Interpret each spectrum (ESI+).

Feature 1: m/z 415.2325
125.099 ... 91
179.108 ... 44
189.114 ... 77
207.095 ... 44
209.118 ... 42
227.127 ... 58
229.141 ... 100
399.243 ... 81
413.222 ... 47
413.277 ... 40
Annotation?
Not annotated. Elutes at 5.0 min.

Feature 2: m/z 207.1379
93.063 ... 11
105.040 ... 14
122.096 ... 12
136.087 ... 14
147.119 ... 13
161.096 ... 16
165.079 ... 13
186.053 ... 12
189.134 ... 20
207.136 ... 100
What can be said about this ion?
Best ion formula, uncertain: C13H19O2+. This scan alone may not settle the call. Elutes at 5.0 min.

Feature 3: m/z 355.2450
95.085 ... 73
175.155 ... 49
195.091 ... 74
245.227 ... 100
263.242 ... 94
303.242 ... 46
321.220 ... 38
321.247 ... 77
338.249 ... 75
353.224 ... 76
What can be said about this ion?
No annotation. Elutes at 5.6 min.

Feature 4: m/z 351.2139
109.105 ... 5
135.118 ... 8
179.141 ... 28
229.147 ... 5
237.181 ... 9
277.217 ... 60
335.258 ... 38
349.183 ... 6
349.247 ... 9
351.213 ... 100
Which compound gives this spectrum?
Best ion formula, uncertain: C18H32NaO5+. Another ion of the same compound would help confirm this. Estimated probability 0.75. Elutes at 6.3 min.
Peak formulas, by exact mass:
351.213 C18H32NaO5+ precursor
237.181 C13H26NaO2+
179.141 C10H20NaO+
135.118 C10H15+

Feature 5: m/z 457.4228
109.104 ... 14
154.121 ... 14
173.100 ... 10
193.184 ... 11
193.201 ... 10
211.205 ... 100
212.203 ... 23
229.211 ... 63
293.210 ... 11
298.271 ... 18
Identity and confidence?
Best ion formula, uncertain: C28H57O4+. Another ion of the same compound would help confirm this. Elutes at 7.0 min.

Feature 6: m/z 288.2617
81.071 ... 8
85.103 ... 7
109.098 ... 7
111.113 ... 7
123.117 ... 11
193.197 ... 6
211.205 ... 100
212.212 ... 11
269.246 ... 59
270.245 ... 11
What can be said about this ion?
Small ions: 85.103 C6H13+, 81.071 C6H9+. Elutes at 7.2 min.

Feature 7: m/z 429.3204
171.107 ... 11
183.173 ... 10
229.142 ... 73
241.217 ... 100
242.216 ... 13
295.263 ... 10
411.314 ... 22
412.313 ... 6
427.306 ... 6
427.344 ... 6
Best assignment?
Mass differences fit H2O to 411.314. Formula candidates: C24H45O6+ 0.54. Top candidate: [M+H]+ of C24H44O6. Under C24H45O6+: fragments: 411.314 C24H43O5+, 295.263 C19H35O2+, 241.217 C15H29O2+, 229.142 C12H21O4+, 183.173 C12H23O+. Elutes at 7.4 min.

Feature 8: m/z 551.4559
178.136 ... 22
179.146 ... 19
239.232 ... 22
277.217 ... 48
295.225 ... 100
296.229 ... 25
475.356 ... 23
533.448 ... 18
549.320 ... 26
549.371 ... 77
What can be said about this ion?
Mass differences fit H2O to 533.448. Elutes at 8.4 min.

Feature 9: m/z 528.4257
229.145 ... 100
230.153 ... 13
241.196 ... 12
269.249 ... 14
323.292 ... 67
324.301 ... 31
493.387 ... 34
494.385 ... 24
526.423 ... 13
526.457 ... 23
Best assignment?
Best ion formula, uncertain: C30H58NO6+. Another ion of the same compound would help confirm this. Estimated probability 0.90. Elutes at 8.5 min.
Peak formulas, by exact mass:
494.385 C29H52NO5+ loss of CH6O
493.387 C30H53O5+ loss of H2O + NH3
323.292 C21H39O2+
269.249 C17H33O2+
241.196 C18H25+
230.153 C15H20NO+
229.145 C12H21O4+

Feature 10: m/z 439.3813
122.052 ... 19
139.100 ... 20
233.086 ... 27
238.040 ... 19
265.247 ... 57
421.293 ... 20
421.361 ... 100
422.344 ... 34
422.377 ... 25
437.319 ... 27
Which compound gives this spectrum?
Unknown. Elutes at 8.7 min.

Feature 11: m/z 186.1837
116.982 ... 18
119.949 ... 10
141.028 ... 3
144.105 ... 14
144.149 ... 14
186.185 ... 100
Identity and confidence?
Small ions: 144.149 C7H18N3+. Elutes at 9.8 min.

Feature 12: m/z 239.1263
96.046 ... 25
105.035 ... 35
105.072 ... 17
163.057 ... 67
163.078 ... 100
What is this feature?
Composition C13H19O4+; not identified further. This scan alone may not settle the call. Some main peaks are unassigned, so the spectrum may be mixed. Elutes at 9.9 min.

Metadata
Species: Homo sapiens
Mass spectrometer: maXis
Sample: extract: 80% methanol; material: skin swab; method: reverse phase C18, positive ESI, maXis II; clinical group: deceased; treatment: decomposition of donor body outdoors
Title: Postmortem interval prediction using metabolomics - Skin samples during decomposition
